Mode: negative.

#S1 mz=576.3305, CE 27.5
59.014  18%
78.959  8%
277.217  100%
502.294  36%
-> Likely formula C26H48NO7P ([M+CH3COO]-, ion C28H51NO9P-).
Peaks: 59.014 = C2H3O2-; 78.959 = O3P-; 277.217 = C18H29O2-; 502.294 = C25H45NO7P- loss of C3H6O2

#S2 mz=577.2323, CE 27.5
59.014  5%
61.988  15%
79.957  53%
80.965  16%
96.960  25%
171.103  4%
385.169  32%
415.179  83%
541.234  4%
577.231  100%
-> Best ion formula, uncertain: C26H41O12S-.
Peaks: 59.014 = C2H3O2-; 80.965 = HO3S-; 96.960 = HO4S-; 171.103 = C9H15O3-; 385.169 = C19H29O6S- loss of C7H12O6; 415.179 = C20H31O7S- loss of C6H10O5; 577.231 = C26H41O12S- (precursor)

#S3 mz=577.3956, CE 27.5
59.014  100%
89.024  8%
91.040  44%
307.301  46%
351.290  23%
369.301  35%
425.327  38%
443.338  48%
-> Best ion formula, uncertain: C30H57O10-.
Peaks: 59.014 = C2H3O2-; 89.024 = C3H5O3-; 91.040 = C3H7O3-; 307.301 = C21H39O-; 351.290 = C22H39O3-; 369.301 = C22H41O4-; 425.327 = C25H45O5- loss of C5H12O5; 443.338 = C25H47O6- loss of C5H10O4

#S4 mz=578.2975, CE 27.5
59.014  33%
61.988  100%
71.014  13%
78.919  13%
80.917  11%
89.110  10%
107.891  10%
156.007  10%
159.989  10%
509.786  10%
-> Best ion formula, uncertain: C30H44NO10-.
Peaks: 59.014 = C2H3O2-; 71.014 = C3H3O2-; 156.007 = C6H4O5-•; 159.989 = C4H2NO6-

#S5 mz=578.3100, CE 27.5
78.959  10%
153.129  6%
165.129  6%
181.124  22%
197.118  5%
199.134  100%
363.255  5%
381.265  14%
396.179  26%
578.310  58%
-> Candidate ion formulas, none certain: C27H49NO10P- 0.89. Assuming C27H49NO10P-: fragments: 396.179 C16H31NO8P-, 381.265 C22H37O5-, 363.255 C22H35O4-, 199.134 C11H19O3-, 197.118 C11H17O3-, 181.124 C11H17O2-, 165.129 C11H17O-, 153.129 C10H17O-, 78.959 O3P-.

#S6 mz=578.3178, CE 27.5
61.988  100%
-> Best ion formula, uncertain: C32H44N5O3S-.

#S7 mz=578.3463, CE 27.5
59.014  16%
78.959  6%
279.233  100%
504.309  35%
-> Tentatively the lipid LPC 18:2 (C26H50NO7P, [M+CH3COO]-).
Peaks: 59.014 = C2H3O2-; 78.959 = O3P-; 279.233 = C18H31O2-; 504.309 = C25H47NO7P- loss of C3H6O2

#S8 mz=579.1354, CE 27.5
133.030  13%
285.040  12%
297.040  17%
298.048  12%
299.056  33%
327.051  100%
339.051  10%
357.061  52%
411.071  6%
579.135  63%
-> Tentatively Luteolin 6-C-glucosyl-O-arabinoside, O=c1cc(-c2ccc(O)c(O)c2)oc2cc(O)c(C3OC(COC4OC(CO)C(O)C4O)C(O)C(O)C3O)c(O)c12 or a related isomer (C26H28O15, [M-H]-). Likely class: Flavonoids.
Peaks: 133.030 = C8H5O2-; 285.040 = C15H9O6-; 297.040 = C16H9O6-; 298.048 = C16H10O6-•; 299.056 = C16H11O6-; 327.051 = C17H11O7-; 339.051 = C18H11O7-; 357.061 = C18H13O8-; 579.135 = C26H27O15- (precursor)

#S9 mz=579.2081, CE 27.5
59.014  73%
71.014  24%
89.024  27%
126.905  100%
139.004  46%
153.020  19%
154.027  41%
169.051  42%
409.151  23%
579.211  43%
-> Best ion formula, uncertain: C28H35O13-.
Peaks: 59.014 = C2H3O2-; 71.014 = C3H3O2-; 89.024 = C3H5O3-; 153.020 = C7H5O4-; 154.027 = C7H6O4-•; 169.051 = C8H9O4-; 409.151 = C20H25O9- loss of C8H10O4; 579.211 = C28H35O13- (precursor)

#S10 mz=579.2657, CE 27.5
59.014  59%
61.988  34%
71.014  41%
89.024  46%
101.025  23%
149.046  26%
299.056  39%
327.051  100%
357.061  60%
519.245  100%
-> Mass differences fit C2H4O2 to 519.245. Fragments with one fitting formula: 149.046 C5H9O5-, 101.025 C4H5O3-, 89.024 C3H5O3-, 71.014 C3H3O2-, 59.014 C2H3O2-. Commonly read as 89.024 (lactate), though other structures fit.

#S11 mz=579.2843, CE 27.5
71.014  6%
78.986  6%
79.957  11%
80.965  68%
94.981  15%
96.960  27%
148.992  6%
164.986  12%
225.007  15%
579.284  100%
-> Likely the lipid SQMG 18:2 (C27H48O11S, [M-H]-).
Peaks: 71.014 = C3H3O2-; 78.986 = CH3O2S-; 80.965 = HO3S-; 94.981 = CH3O3S-; 96.960 = HO4S-; 148.992 = C4H5O4S-; 164.986 = C4H5O5S-; 225.007 = C6H9O7S-; 579.284 = C27H47O11S- (precursor)

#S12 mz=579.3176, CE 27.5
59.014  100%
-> Best ion formula, uncertain: C31H47O10-.
Peaks: 59.014 = C2H3O2-

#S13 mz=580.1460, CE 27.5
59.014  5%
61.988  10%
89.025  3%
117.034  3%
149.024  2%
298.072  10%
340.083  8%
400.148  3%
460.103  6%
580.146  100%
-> Fragments with one fitting formula: 149.024 C8H5O3-, 117.034 C8H5O-, 89.025 C3H5O3-, 59.014 C2H3O2-. Commonly read as 89.025 (lactate), though other structures fit.

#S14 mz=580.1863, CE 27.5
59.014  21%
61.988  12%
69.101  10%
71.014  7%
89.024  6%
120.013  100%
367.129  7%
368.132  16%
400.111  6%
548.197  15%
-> Fragments with one fitting formula: 89.024 C3H5O3-, 71.014 C3H3O2-, 59.014 C2H3O2-.

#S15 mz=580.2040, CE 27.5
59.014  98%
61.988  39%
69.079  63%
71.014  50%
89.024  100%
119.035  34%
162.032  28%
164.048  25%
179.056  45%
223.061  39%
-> Best ion formula, uncertain: C27H34NO13-.
Peaks: 59.014 = C2H3O2-; 71.014 = C3H3O2-; 89.024 = C3H5O3-; 119.035 = C4H7O4-; 162.032 = C9H6O3-•; 164.048 = C9H8O3-•; 179.056 = C6H11O6-; 223.061 = C11H11O5-

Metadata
Study organism: Sagittaria trifolia
Instrument: Q Exactive
Study: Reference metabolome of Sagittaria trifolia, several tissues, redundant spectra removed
